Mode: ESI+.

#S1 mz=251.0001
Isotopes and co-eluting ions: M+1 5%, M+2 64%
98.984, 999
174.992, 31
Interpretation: [M+H]+ of C6H13Cl2O4P; best candidate, uncertain: Bis-(1-chloro-2-propyl) phosphate, CC(CCl)OP(=O)(O)OC(C)CCl. Class: Organic phosphoric acids and derivatives. (p = 0.51). Retention time: 296 s.
Structure candidates for C6H13Cl2O4P [M+H]+, most likely first: Bis-(1-chloro-2-propyl) phosphate, CC(CCl)OP(=O)(O)OC(C)CCl: 51%; none of these: 49%

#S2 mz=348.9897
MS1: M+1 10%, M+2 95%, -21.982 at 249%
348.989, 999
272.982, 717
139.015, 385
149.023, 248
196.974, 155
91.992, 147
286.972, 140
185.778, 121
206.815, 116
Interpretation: Best ion formula, uncertain: C9H18Cl3NaO4P+. A better scan would help confirm this. Retention time: 299 s.

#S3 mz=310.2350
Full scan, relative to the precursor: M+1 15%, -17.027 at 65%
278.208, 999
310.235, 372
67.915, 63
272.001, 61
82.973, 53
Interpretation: Best ion formula, uncertain: C16H33NNaO3+. (p = 0.88). Retention time: 300 s.

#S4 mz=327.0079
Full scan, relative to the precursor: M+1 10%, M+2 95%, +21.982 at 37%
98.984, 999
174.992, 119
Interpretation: Best ion formula, uncertain: C9H19Cl3O4P+. (p = 0.80). Retention time: 300 s.
Structure candidates for C9H18Cl3O4P [M+H]+, most likely first: Tris(2-chloropropyl) phosphate, CC(Cl)COP(=O)(OCC(C)Cl)OCC(C)Cl: 38%; Tris(1-chloro-2-propyl)phosphate, CC(CCl)OP(=O)(OC(C)CCl)OC(C)CCl: 17%; bis(1-chloropropan-2-yl) 2-chloropropyl phosphate, CC(Cl)COP(=O)(OC(C)CCl)OC(C)CCl: 6%; 1-chloropropan-2-yl bis(2-chloropropyl) phosphate, CC(Cl)COP(=O)(OCC(C)Cl)OC(C)CCl: 4%; Tris(3-chloropropyl) phosphate, O=P(OCCCCl)(OCCCCl)OCCCCl: 4%; none of these: 31%

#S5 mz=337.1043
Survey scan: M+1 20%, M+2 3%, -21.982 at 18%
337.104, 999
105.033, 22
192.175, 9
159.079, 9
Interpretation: Likely Diethylene glycol dibenzoate, O=C(OCCOCCOC(=O)c1ccccc1)c1ccccc1 (C18H18O5, [M+Na]+). Class: Benzene and substituted derivatives. This ion alone may not settle the call. (p = 0.83). Retention time: 304 s.

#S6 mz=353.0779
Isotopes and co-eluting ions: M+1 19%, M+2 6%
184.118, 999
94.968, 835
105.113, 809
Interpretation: Ion formula C18H18KO5+; adduct and structure open. This ion alone may not settle the call. Much of the strong signal is not assigned to this ion. Retention time: 306 s.

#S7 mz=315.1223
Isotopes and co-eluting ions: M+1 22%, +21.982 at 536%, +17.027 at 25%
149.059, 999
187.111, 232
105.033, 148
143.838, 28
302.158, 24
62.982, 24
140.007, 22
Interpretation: Likely Diethylene glycol dibenzoate, O=C(OCCOCCOC(=O)c1ccccc1)c1ccccc1 (C18H18O5, [M+H]+). Class: Benzene and substituted derivatives. (p = 0.88). Retention time: 311 s.
Structure candidates for C18H18O5 [M+H]+, most likely first: Diethylene glycol dibenzoate, O=C(OCCOCCOC(=O)c1ccccc1)c1ccccc1: 88%; none of these: 12%

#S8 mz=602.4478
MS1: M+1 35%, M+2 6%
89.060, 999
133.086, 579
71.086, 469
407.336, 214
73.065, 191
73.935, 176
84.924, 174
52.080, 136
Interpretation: [M+NH4]+ of C29H60O11; best candidate, uncertain: CCCCCCCCCOCCOCCOCCOCCOCCOCCOCCOCCOCCOCCO. Class: Organooxygen compounds. (p = 0.54). Retention time: 316 s.
Structure candidates for C29H60O11 [M+NH4]+, most likely first: CCCCCCCCCOCCOCCOCCOCCOCCOCCOCCOCCOCCOCCO: 54%; none of these: 46%

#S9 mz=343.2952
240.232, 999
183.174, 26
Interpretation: Ion formula C19H39N2O3+; adduct and structure open. Class: Carboxylic acids and derivatives. (p = 1.00) The spectrum may be mixed. Retention time: 319 s.
Structure candidates, most likely first: Lauramidopropyl betaine, CCCCCCCCCCCC(=O)NCCC[N+](C)(C)CC(=O)[O-] as [M+H]+: 30%; acetyloxy-[3-(dodecanoylamino)propyl]-dimethylazanium, CCCCCCCCCCCC(=O)NCCC[N+](C)(C)OC(C)=O as [M]+: 5%; none of these: 65%

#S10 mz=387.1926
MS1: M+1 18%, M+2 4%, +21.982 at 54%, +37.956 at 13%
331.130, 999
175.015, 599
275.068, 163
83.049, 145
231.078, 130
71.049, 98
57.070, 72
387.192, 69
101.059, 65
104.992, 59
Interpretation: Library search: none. Candidate ion formulas, none certain: C19H32O6P+, score 0.75. The first would be C19H31O6P as [M+H]+. Neutral losses: C4H8 to 331.130. Fragments with one fitting formula: 101.059 C5H9O2+, 83.049 C5H7O+, 71.049 C4H7O+, 57.070 C4H9+. Retention time: 320 s.

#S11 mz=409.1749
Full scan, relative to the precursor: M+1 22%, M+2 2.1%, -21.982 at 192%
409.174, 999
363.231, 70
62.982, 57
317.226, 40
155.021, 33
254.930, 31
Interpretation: Best ion formula, uncertain: C21H26N2NaO5+. This ion alone may not settle the call. Retention time: 321 s.

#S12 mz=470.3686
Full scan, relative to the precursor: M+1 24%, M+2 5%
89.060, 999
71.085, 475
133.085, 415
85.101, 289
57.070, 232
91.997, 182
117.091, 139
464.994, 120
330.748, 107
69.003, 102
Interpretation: Tentatively CCCCCCCCCOCCOCCOCCOCCOCCOCCOCCO or a related isomer (C23H48O8, [M+NH4]+). (p = 0.52). Retention time: 322 s.
Structure candidates for C23H48O8 [M+NH4]+, most likely first: CCCCCCCCCOCCOCCOCCOCCOCCOCCOCCO: 41%; CCC(C)CCCCCOCCOCCOCCOCCOCCOCCOCCO (in silico): 3%; CC(C)CCCCCCOCCOCCOCCOCCOCCOCCOCCO (in silico): 3%; none of these: 53%

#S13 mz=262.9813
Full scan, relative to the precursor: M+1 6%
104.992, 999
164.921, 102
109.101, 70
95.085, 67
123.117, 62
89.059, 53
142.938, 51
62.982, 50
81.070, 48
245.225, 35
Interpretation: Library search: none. No confident formula. Retention time: 323 s.

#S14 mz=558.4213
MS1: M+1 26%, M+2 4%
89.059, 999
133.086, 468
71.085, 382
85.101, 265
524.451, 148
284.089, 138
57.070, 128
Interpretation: [M+NH4]+ of C27H56O10; best candidate, uncertain: CCCCCCCCCOCCOCCOCCOCCOCCOCCOCCOCCOCCO. Class: Organooxygen compounds. (p = 0.53). Retention time: 324 s.
Structure candidates for C27H56O10 [M+NH4]+, most likely first: CCCCCCCCCOCCOCCOCCOCCOCCOCCOCCOCCOCCO: 53%; none of these: 47%

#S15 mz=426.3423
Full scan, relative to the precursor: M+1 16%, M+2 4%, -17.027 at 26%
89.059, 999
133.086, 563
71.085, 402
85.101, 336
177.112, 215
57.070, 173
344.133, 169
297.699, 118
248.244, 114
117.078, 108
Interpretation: Tentatively CCCCCCCCCOCCOCCOCCOCCOCCOCCO or a related isomer (C21H44O7, [M+NH4]+). (p = 0.51). Retention time: 325 s.
Structure candidates for C21H44O7 [M+NH4]+, most likely first: CCCCCCCCCOCCOCCOCCOCCOCCOCCO: 37%; CC(C)CCCCCCOCCOCCOCCOCCOCCOCCO (in silico): 4%; none of these: 59%

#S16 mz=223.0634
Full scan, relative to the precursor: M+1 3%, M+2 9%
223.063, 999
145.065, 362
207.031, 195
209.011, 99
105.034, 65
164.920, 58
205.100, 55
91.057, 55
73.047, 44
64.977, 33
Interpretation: Reads as siloxane background ion. A better scan would help confirm this. (p = 0.93). Retention time: 327 s.

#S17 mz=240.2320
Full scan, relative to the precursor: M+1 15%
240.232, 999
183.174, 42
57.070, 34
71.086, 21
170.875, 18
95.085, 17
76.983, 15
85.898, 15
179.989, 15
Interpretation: Best ion formula, uncertain: C15H30NO+. (p = 0.90). Retention time: 327 s.

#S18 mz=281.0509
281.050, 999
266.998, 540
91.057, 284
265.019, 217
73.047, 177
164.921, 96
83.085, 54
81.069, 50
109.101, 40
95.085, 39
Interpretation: Reads as siloxane background ion. (p = 0.95). Retention time: 328 s.

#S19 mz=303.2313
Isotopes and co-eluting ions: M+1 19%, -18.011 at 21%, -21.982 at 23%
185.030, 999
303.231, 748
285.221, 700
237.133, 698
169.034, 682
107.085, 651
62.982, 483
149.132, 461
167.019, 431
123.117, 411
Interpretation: Ion formula C20H31O2+; adduct and structure open. (p = 0.97). Retention time: 328 s.

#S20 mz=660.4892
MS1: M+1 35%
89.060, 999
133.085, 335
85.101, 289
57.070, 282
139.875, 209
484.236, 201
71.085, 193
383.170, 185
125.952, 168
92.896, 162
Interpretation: Likely formula C32H66O12 ([M+NH4]+, ion C32H70NO12+). (p = 0.71). Retention time: 330 s.

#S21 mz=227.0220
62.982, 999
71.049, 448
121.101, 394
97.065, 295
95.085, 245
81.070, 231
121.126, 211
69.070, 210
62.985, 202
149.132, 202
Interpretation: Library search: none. No confident formula. Fragments with one fitting formula: 71.049 C4H7O+, 69.070 C5H9+. The spectrum may be mixed. Retention time: 330 s.

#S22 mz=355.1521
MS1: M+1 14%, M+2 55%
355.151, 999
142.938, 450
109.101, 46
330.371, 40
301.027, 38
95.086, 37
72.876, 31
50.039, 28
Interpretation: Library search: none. No confident formula. Fragments with one fitting formula: 109.101 C8H13+, 95.086 C7H11+. Retention time: 331 s.

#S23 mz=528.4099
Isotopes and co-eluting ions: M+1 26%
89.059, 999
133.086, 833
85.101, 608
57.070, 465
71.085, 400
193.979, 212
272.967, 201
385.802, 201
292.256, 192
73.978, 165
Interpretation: Tentatively CCCCCCCCCCOCCOCCOCCOCCOCCOCCOCCOCCO or a related isomer (C26H54O9, [M+NH4]+). Class: Organooxygen compounds. (p = 0.67). Retention time: 333 s.
Structure candidates for C26H54O9 [M+NH4]+, most likely first: CCCCCCCCCCOCCOCCOCCOCCOCCOCCOCCOCCO: 67%; none of these: 33%

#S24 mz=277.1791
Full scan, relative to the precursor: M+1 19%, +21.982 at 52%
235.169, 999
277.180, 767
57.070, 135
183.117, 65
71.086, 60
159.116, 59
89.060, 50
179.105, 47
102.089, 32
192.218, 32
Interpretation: Likely formula C17H24O3 ([M+H]+, ion C17H25O3+). (p = 0.79). Retention time: 336 s.
Structure candidates for C17H24O3 [M+H]+, most likely first: (2,6-ditert-butyl-4-formylphenyl) acetate, CC(=O)Oc1c(C(C)(C)C)cc(C=O)cc1C(C)(C)C: 33%; (2,4-ditert-butyl-6-formylphenyl) acetate, CC(=O)Oc1c(C=O)cc(C(C)(C)C)cc1C(C)(C)C: 5%; (3,6-ditert-butyl-2-formylphenyl) acetate, CC(=O)Oc1c(C(C)(C)C)ccc(C(C)(C)C)c1C=O: 3%; CC(=O)OC=C1C=C(C(C)(C)C)C(=O)C(C(C)(C)C)=C1: 3%; none of these: 56%

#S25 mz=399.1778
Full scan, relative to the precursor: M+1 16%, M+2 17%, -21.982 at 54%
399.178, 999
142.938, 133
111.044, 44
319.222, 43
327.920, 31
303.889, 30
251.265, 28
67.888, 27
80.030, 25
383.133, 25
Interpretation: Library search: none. No confident formula. Fragments with one fitting formula: 111.044 C6H7O2+. Retention time: 336 s.

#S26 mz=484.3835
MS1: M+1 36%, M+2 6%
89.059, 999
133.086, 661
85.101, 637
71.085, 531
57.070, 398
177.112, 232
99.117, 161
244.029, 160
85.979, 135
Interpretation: Tentatively CCCCCCCCCCOCCOCCOCCOCCOCCOCCOCCO or a related isomer (C24H50O8, [M+NH4]+). Class: Organooxygen compounds. (p = 0.65). Retention time: 336 s.
Structure candidates for C24H50O8 [M+NH4]+, most likely first: CCCCCCCCCCOCCOCCOCCOCCOCCOCCOCCO: 65%; none of these: 35%

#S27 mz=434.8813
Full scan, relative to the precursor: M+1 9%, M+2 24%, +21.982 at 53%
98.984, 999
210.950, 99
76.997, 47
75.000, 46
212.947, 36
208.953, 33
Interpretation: Reads as inorganic or metal-containing ion. (p = 0.80). Retention time: 337 s.

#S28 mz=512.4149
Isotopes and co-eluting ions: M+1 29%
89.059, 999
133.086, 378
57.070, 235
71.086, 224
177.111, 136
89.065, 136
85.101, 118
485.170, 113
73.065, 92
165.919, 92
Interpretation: Tentatively Dodecylheptaglycol, CCCCCCCCCCCCOCCOCCOCCOCCOCCOCCOCCO or a related isomer (C26H54O8, [M+NH4]+). Class: Organooxygen compounds. (p = 0.52). Retention time: 337 s.
Structure candidates for C26H54O8 [M+NH4]+, most likely first: Dodecylheptaglycol, CCCCCCCCCCCCOCCOCCOCCOCCOCCOCCOCCO: 32%; none of these: 68%

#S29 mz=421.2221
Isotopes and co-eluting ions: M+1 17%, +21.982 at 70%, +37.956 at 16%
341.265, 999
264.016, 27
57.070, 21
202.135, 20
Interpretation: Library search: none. No confident formula. Neutral losses: SO3 to 341.265. Retention time: 338 s.

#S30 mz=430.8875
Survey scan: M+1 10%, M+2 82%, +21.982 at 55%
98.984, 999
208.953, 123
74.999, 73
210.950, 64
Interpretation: Reads as inorganic or metal-containing ion. (p = 0.80). Retention time: 338 s.

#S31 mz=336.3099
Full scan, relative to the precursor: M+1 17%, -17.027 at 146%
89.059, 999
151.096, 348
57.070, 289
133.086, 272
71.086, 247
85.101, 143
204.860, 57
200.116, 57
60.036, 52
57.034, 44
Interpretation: [M+NH4]+ of C18H38O4; probably Triethylene Glycol Monododecyl Ether, CCCCCCCCCCCCOCCOCCOCCO or a near isomer. Class: Organooxygen compounds. (p = 0.77). Retention time: 339 s.
Structure candidates for C18H38O4 [M+NH4]+, most likely first: Triethylene Glycol Monododecyl Ether, CCCCCCCCCCCCOCCOCCOCCO: 77%; 2-[2-[2-(10-methylundecoxy)ethoxy]ethoxy]ethanol, CC(C)CCCCCCCCCOCCOCCOCCO: 3%; none of these: 20%

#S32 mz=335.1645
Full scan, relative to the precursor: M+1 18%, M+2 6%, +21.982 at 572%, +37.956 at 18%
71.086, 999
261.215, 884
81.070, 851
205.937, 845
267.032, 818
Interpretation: Best ion formula, uncertain: C17H28NaO3S+. A better scan would help confirm this. Much of the strong signal is not assigned to this ion. Retention time: 340 s.

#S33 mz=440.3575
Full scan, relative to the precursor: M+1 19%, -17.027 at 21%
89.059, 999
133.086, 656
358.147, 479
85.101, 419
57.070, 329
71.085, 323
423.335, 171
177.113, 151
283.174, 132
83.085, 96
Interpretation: Tentatively CCCCCCCCCCOCCOCCOCCOCCOCCOCCO or a related isomer (C22H46O7, [M+NH4]+). Class: Organooxygen compounds. (p = 0.62). Retention time: 341 s.
Structure candidates for C22H46O7 [M+NH4]+, most likely first: CCCCCCCCCCOCCOCCOCCOCCOCCOCCO: 62%; CC(C)CCCCCCCOCCOCCOCCOCCOCCOCCO: 6%; none of these: 32%

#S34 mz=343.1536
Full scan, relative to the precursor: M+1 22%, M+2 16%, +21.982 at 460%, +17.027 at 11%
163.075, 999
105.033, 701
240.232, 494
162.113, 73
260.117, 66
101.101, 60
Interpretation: [M+H]+ of C20H22O5; best candidate, uncertain: Di(propylene glycol) dibenzoate, CC(COCC(C)OC(=O)c1ccccc1)OC(=O)c1ccccc1. Class: Benzene and substituted derivatives. (p = 0.58). Retention time: 343 s.
Structure candidates for C20H22O5 [M+H]+, most likely first: Di(propylene glycol) dibenzoate, CC(COCC(C)OC(=O)c1ccccc1)OC(=O)c1ccccc1: 58%; 2-(2-benzoyloxypropoxy)propyl benzoate, CC(COC(=O)c1ccccc1)OCC(C)OC(=O)c1ccccc1: 11%; 3-(3-benzoyloxypropoxy)propyl benzoate, O=C(OCCCOCCCOC(=O)c1ccccc1)c1ccccc1: 10%; 2-(1-benzoyloxypropan-2-yloxy)propyl benzoate, CC(COC(=O)c1ccccc1)OC(C)COC(=O)c1ccccc1: 9%; none of these: 12%

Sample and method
Source: Homo sapiens
MS platform: Thermo Q Exactive Orbitrap
Run details: genotype: wild type; strain: A549; method: reversed phase C18, positive mode; time: 24 hours; material: lung cancer cells; sample source: A549 cell line
Dataset: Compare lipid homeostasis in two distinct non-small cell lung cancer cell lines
